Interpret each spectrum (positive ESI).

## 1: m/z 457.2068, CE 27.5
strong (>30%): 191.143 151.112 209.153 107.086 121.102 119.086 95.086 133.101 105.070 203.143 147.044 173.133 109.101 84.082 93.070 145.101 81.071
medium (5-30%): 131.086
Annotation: Precursor loses C12H20O10 to 133.101. By mass alone: 173.133 C13H17+, 151.112 C10H15O+, 145.101 C11H13+, 133.101 C10H13+, 131.086 C10H11+, 121.102 C9H13+, 119.086 C9H11+, 109.101 C8H13+, 107.086 C8H11+, 105.070 C8H9+, 95.086 C7H11+, 93.070 C7H9+.

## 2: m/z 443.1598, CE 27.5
strong (>30%): 122.072 [C6H8N3+] 123.079 [C6H9N3+•] 443.160 [C18H27N4O7S+ (precursor)] 281.107 [C12H17N4O2S+ (loss of C6H10O5)]
medium (5-30%): 81.045 [C4H5N2+] 247.024 [C12H7O6+ (loss of C6H20N4OS)] 82.053 275.019
weak (<5%): 55.042 163.039 [C9H7O3+] 191.034 [C10H7O4+] 54.035 165.077 85.029 69.034
Annotation: Best ion formula, uncertain: C18H27N4O7S+.
Ranked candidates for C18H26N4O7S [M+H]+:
0.17 Cc1ncc(Cn2c(C)c(CCOC3OC(CO)C(O)C(O)C3O)sc2=O)c(N)n1 (in silico)
0.83 other

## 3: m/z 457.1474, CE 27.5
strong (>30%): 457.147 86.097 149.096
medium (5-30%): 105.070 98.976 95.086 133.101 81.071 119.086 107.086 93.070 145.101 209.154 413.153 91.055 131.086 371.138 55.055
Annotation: By mass alone: 149.096 C10H13O+, 145.101 C11H13+, 133.101 C10H13+, 131.086 C10H11+, 119.086 C9H11+, 107.086 C8H11+, 105.070 C8H9+, 95.086 C7H11+, 93.070 C7H9+, 91.055 C7H7+, 86.097 C5H12N+. Commonly read as 91.055 (benzyl or tropylium), 86.097 (leucine or isoleucine immonium), though other structures fit.

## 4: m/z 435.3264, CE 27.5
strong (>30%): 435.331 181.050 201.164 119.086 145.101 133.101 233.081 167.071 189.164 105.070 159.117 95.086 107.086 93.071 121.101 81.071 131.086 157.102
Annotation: By mass alone: 159.117 C12H15+, 157.102 C12H13+, 145.101 C11H13+, 133.101 C10H13+, 131.086 C10H11+, 121.101 C9H13+, 119.086 C9H11+, 107.086 C8H11+, 105.070 C8H9+, 95.086 C7H11+, 93.071 C7H9+.

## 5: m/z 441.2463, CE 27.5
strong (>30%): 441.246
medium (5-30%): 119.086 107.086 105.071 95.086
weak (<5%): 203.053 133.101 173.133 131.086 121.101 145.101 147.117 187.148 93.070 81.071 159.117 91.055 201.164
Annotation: By mass alone: 173.133 C13H17+, 159.117 C12H15+, 147.117 C11H15+, 145.101 C11H13+, 133.101 C10H13+, 131.086 C10H11+, 121.101 C9H13+, 119.086 C9H11+, 107.086 C8H11+, 105.071 C8H9+, 95.086 C7H11+, 93.070 C7H9+, 91.055 C7H7+. Commonly read as 91.055 (benzyl or tropylium), though other structures fit. Formula candidates: C27H37O3S+ (score 0.22, explains 91%).

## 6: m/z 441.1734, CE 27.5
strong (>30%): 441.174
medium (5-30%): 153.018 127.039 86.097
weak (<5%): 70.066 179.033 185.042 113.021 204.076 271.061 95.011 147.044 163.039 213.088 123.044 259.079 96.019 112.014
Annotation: By mass alone: 127.039 C6H7O3+, 123.044 C7H7O2+, 86.097 C5H12N+. Commonly read as 86.097 (leucine or isoleucine immonium), though other structures fit.

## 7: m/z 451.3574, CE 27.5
strong (>30%): 187.076 [C12H11O2+] 451.358 [C31H47O2+ (precursor)]
medium (5-30%): 57.071 [C4H9+] 185.096 [C13H13O+] 171.081 [C12H11O+] 71.086 [C5H11+] 197.096 [C14H13O+] 199.076 [C13H11O2+] 105.034 [C7H5O+] 227.107 [C15H15O2+] 213.091 [C14H13O2+] 85.102 [C6H13+] 157.065 [C11H9O+] 95.086 [C7H11+] 241.122 [C16H17O2+] 159.081 [C11H11O+] 223.112 [C16H15O+] 81.071 [C6H9+]
Annotation: [M+H]+ of C31H46O2; a weak lead is Phylloquinone, CC(=CCC1=C(C)C(=O)c2ccccc2C1=O)CCCC(C)CCCC(C)CCCC(C)C or something close to it. Class: Prenol lipids.
Ranked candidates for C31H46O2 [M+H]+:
0.56 Phylloquinone, CC(=CCC1=C(C)C(=O)c2ccccc2C1=O)CCCC(C)CCCC(C)CCCC(C)C
0.13 CC(=CCC1=C(C)C(=O)c2ccccc2C1=O)CCCC(C)CCC(C)CCCCC(C)C
0.06 Cc1c2c(c3ccccc3c1O)OC(C)(CCCC(C)CCCC(C)CCCC(C)C)C=C2
0.25 other

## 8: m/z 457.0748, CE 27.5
strong (>30%): 457.074 [C20H18NaO11+ (precursor)]
medium (5-30%): 413.084 [C19H18NaO9+ (loss of CO2)]
weak (<5%): 85.029 [C4H5O2+] 254.858 112.151
Annotation: Best ion formula, uncertain: C20H18NaO11+.

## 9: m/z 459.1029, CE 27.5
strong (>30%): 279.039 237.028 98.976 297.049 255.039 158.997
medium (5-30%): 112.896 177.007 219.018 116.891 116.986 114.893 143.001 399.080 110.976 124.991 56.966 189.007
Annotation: Precursor loses C6H10O5 to 297.049, C6H12O6 to 279.039.

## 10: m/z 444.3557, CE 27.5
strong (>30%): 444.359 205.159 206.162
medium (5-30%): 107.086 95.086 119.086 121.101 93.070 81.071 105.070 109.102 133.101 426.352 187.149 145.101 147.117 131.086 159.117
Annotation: By mass alone: 159.117 C12H15+, 147.117 C11H15+, 145.101 C11H13+, 133.101 C10H13+, 131.086 C10H11+, 121.101 C9H13+, 119.086 C9H11+, 109.102 C8H13+, 107.086 C8H11+, 105.070 C8H9+, 95.086 C7H11+, 93.070 C7H9+, 81.071 C6H9+.

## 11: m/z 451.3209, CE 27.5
strong (>30%): 289.155 451.322 [C30H43O3+ (precursor)] 164.071 119.086 [C9H11+] 107.086 [C8H11+] 405.316 [C29H41O+ (loss of CH2O2)] 105.070 [C8H9+] 159.117 [C12H15+] 145.101 [C11H13+] 183.117 [C14H15+] 157.101 [C12H13+] 133.101 [C10H13+]
medium (5-30%): 289.061 95.086 [C7H11+] 93.071 [C7H9+] 197.133 [C15H17+] 131.086 [C10H11+] 433.311 [C30H41O2+ (loss of H2O)]
Annotation: The ion is C30H43O3+.

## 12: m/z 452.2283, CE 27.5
strong (>30%): 207.102 [C12H15O3+] 161.060 [C10H9O2+] 189.091 [C12H13O2+] 167.070 [C9H11O3+] 163.076 [C10H11O2+] 209.081 [C11H13O4+] 107.050 [C7H7O+] 181.086 [C10H13O3+]
medium (5-30%): 191.070 [C11H11O3+] 361.165 [C20H25O6+ (loss of C3H9NO2)] 149.060 [C9H9O2+] 161.096 [C11H13O+] 103.055 [C8H7+] 91.055 [C7H7+] 177.055 [C10H9O3+] 180.078 [C10H12O3+•] 121.065 [C8H9O+] 131.049 [C9H7O+]
Annotation: C23H34NO8+; most likely C23H30O8 as [M+NH4]+. No structure assigned.

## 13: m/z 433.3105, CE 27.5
strong (>30%): 85.065 [C5H9O+] 119.086 [C9H11+] 59.050 [C3H7O+] 105.070 [C8H9+] 55.055 [C4H7+] 93.070 [C7H9+] 151.112 [C10H15O+] 91.055 [C7H7+] 145.101 [C11H13+] 157.101 [C12H13+]
medium (5-30%): 107.086 [C8H11+] 95.086 [C7H11+] 133.101 [C10H13+] 143.086 [C11H11+] 131.086 [C10H11+] 109.102 [C8H13+] 137.096 [C9H13O+] 121.102 [C9H13+]
Annotation: Best ion formula, uncertain: C30H41O2+. Class: Prenol lipids.
Ranked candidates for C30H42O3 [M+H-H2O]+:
0.06 CC(C=CC=C(C)C=CC1=C(C)CC(O)CC1(C)C)=CC=CC=C(C)C=CC(=O)C(C)(C)O
0.05 CC(C=CC=C(C)C=CC12OC1(C)CC(O)CC2(C)C)=CC=CC=C(C)C=CC=C(C)CO (in silico)
0.89 other

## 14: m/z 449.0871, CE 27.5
strong (>30%): 297.040 [C16H9O6+ (loss of C8H8O3)] 449.087 [C24H17O9+ (precursor)] 287.055 [C15H11O6+ (loss of C9H6O3)]
medium (5-30%): 269.045 [C15H9O5+ (loss of C9H8O4)] 213.055 [C13H9O3+] 123.044 [C7H7O2+] 241.050 [C14H9O4+] 327.050 [C17H11O7+ (loss of C7H6O2)]
weak (<5%): 147.044 298.046 311.055 285.041 119.049
Annotation: [M+H]+ of C24H16O9, probably Mururin A, O=c1cc2oc3cc4c(c5oc(O)cc(c2cc1O)c35)CC(O)C(c1ccc(O)c(O)c1)O4. Class: Flavonoids.
Ranked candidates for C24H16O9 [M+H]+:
0.75 Mururin A, O=c1cc2oc3cc4c(c5oc(O)cc(c2cc1O)c35)CC(O)C(c1ccc(O)c(O)c1)O4
0.25 other

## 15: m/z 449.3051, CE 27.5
strong (>30%): 287.055 449.305 [C30H41O3+ (precursor)] 133.101 [C10H13+]
medium (5-30%): 105.070 [C8H9+] 175.148 [C13H19+] 119.086 [C9H11+] 187.148 [C14H19+] 145.101 [C11H13+] 403.299 [C29H39O+ (loss of CH2O2)] 121.101 [C9H13+] 131.086 [C10H11+] 107.086 [C8H11+] 173.132 [C13H17+] 185.132 [C14H17+] 135.117 [C10H15+] 93.070 [C7H9+] 147.117 [C11H15+] 159.117 [C12H15+]
Annotation: The ion is C30H41O3+.

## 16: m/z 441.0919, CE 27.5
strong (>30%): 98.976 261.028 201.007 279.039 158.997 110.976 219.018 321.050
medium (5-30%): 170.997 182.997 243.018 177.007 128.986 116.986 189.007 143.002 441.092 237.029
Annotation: Reads as metal adduct ion.

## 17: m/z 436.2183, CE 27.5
strong (>30%): 304.054 107.086 [C8H11+]
medium (5-30%): 93.070 [C7H9+] 85.029 [C4H5O2+] 303.050 135.117 [C10H15+] 127.039 [C6H7O3+] 73.029 [C3H5O2+] 105.019 [C3H5O4+] 69.034 [C4H5O+] 145.050 [C6H9O4+] 91.055 [C7H7+] 109.029 [C6H5O2+] 97.029 [C5H5O2+] 147.044 [C9H7O2+] 87.008 [C3H3O3+] 105.070 [C8H9+] 57.034 [C3H5O+]
Annotation: C19H34NO10+; most likely C19H30O10 as [M+NH4]+. No structure assigned.

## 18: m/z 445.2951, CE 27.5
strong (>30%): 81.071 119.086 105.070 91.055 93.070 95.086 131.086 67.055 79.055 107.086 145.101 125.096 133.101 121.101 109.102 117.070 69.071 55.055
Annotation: By mass alone: 145.101 C11H13+, 133.101 C10H13+, 131.086 C10H11+, 125.096 C8H13O+, 121.101 C9H13+, 119.086 C9H11+, 117.070 C9H9+, 109.102 C8H13+, 107.086 C8H11+, 105.070 C8H9+, 95.086 C7H11+, 93.070 C7H9+, 91.055 C7H7+. Commonly read as 91.055 (benzyl or tropylium), though other structures fit.

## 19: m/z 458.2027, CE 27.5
strong (>30%): 120.081 [C8H10N+] 166.087 [C9H12NO2+]
medium (5-30%): 103.055 [C8H7+] 85.029 [C4H5O2+] 147.044 [C9H7O2+] 163.039 [C9H7O3+]
weak (<5%): 56.966 98.976 97.029 153.018 237.028 91.054 107.050 116.986 131.049 69.034 296.112 219.016
Annotation: Best ion formula, uncertain: C21H32NO10+. Class: Carboxylic acids and derivatives.

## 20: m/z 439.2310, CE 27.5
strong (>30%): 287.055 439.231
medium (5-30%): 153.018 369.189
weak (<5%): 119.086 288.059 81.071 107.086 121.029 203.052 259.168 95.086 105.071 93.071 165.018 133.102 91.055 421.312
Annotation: Best ion formula, uncertain: C21H36NaO8+.

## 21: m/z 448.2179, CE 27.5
strong (>30%): 85.029 [C4H5O2+] 71.050 [C4H7O+] 129.055 [C6H9O3+]
medium (5-30%): 147.065 [C6H11O4+] 287.055 57.034 [C3H5O+] 145.050 [C6H9O4+] 83.050 [C5H7O+] 164.092 [C6H14NO4+] 127.039 [C6H7O3+]
weak (<5%): 111.044 [C6H7O2+] 97.029 [C5H5O2+] 163.060 [C6H11O5+] 75.045 [C3H7O2+] 255.086 87.045 73.029 69.034
Annotation: [M+NH4]+ of C20H30O10; a weak lead is CC1OC(OC2C(O)C(CO)OC(OCCc3ccccc3)C2O)C(O)C(O)C1O or something close to it. Class: Organooxygen compounds.
Ranked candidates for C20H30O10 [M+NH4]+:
0.30 2-Phenylethyl D-rutinoside, CC1OC(OCC2OC(OCCc3ccccc3)C(O)C(O)C2O)C(O)C(O)C1O
0.05 CC1OC(OC2C(O)C(CO)OC(OCCc3ccccc3)C2O)C(O)C(O)C1O
0.04 CC1OC(OC2C(OCCc3ccccc3)OC(CO)C(O)C2O)C(O)C(O)C1O
0.61 other

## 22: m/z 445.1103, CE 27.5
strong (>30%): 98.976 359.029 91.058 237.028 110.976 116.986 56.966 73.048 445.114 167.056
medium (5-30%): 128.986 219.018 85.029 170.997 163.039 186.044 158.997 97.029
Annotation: By mass alone: 97.029 C5H5O2+, 85.029 C4H5O2+.

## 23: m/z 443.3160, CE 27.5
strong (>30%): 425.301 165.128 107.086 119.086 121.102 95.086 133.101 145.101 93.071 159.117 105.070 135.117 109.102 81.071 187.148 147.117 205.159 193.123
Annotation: By mass alone: 165.128 C11H17O+, 159.117 C12H15+, 147.117 C11H15+, 145.101 C11H13+, 135.117 C10H15+, 133.101 C10H13+, 121.102 C9H13+, 119.086 C9H11+, 109.102 C8H13+, 107.086 C8H11+, 105.070 C8H9+, 95.086 C7H11+, 93.071 C7H9+, 81.071 C6H9+.

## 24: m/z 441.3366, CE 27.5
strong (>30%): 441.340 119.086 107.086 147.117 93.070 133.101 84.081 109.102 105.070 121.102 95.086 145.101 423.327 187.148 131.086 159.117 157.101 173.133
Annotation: Precursor loses H2O to 423.327. By mass alone: 173.133 C13H17+, 159.117 C12H15+, 157.101 C12H13+, 147.117 C11H15+, 145.101 C11H13+, 133.101 C10H13+, 131.086 C10H11+, 121.102 C9H13+, 119.086 C9H11+, 109.102 C8H13+, 107.086 C8H11+, 105.070 C8H9+, 95.086 C7H11+, 93.070 C7H9+, 84.081 C5H10N+. Commonly read as 84.081 (lysine or pipecolate immonium), though other structures fit.

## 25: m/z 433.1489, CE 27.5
strong (>30%): 167.070 [C9H11O3+] 181.050 [C9H9O4+] 433.151 [C22H25O9+ (precursor)] 251.092 [C13H15O5+ (loss of C9H10O4)] 55.019 [C3H3O+]
medium (5-30%): 161.060 [C10H9O2+] 105.070 [C8H9+] 107.050 [C7H7O+] 191.070 [C11H11O3+] 137.060 [C8H9O2+] 271.060 [C15H11O5+ (loss of C7H14O4)] 133.065 [C9H9O+] 177.055 [C10H9O3+] 189.055 [C11H9O3+] 123.044 [C7H7O2+] 173.060 [C11H9O2+] 403.139 [C21H23O8+ (loss of CH2O)] 145.065 [C10H9O+]
Annotation: Best ion formula, uncertain: C22H25O9+.

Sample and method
Organism listed for the study: Rosa multiflora
Instrument: Q Exactive
Study: Reference metabolome of Rosa multiflora, several tissues, redundant spectra removed
